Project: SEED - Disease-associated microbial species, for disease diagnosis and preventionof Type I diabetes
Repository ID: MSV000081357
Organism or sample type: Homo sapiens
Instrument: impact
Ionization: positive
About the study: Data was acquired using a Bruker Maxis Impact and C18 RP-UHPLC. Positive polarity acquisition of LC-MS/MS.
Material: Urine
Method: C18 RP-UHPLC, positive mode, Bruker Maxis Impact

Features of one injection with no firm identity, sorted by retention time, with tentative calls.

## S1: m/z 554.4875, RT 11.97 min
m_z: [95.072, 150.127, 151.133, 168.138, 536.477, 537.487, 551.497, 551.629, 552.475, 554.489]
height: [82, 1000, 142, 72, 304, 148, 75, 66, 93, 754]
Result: Tentative formulas, best first: C32H64N3O4+ (score 0.17, explains 64%). Losses from the precursor: H2O to 536.477.

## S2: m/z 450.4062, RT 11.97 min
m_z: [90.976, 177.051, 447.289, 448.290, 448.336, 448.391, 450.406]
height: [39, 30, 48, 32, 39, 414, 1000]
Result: Tentative formulas, best first: C27H52N3O2+ (score 0.11, explains 51%).

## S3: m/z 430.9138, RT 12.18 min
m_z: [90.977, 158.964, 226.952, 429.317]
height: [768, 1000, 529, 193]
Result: Reads as inorganic or metal-containing ion.

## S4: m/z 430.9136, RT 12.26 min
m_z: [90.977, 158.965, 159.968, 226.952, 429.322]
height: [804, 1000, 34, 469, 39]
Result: Reads as inorganic or metal-containing ion.

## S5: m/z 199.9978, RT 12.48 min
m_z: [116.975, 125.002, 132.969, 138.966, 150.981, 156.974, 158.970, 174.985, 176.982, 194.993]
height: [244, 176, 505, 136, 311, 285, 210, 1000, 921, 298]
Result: Reads as inorganic or metal-containing ion.

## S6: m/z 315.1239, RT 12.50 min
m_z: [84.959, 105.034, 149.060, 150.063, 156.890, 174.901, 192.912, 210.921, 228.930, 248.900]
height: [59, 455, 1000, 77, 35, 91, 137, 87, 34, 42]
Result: C18H19O5+; most likely C18H18O5 as [M+H]+. No structure assigned. A better scan would help confirm this.
Ranked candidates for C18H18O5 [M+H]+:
  Diethylene glycol dibenzoate, O=C(OCCOCCOC(=O)c1ccccc1)c1ccccc1: 32%
  none of these: 68%
Peak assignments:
  105.034 C7H5O+
  149.060 C9H9O2+

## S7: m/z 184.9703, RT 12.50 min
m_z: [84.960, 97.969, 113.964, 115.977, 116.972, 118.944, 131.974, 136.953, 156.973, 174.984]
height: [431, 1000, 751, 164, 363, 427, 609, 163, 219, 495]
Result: Reads as inorganic or metal-containing ion.
